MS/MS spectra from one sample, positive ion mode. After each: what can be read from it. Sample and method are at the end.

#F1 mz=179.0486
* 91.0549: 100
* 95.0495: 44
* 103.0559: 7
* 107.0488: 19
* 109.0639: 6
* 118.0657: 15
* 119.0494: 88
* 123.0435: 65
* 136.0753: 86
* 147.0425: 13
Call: Fragments with one fitting formula: 118.0657 C8H8N+, 91.0549 C7H7+. Retention time: 20 s.

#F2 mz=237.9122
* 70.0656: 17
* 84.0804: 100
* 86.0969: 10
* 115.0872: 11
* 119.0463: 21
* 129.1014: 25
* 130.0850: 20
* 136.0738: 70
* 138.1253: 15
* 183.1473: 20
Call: No annotation. Retention time: 158 s.

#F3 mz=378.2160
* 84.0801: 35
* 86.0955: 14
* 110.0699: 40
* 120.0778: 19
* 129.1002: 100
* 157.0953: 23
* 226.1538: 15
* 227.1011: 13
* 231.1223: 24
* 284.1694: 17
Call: Fragments with one fitting formula: 86.0955 C5H12N+, 84.0801 C5H10N+. Retention time: 158 s.

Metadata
Source: Mus musculus
Mass spectrometer: impact
Method: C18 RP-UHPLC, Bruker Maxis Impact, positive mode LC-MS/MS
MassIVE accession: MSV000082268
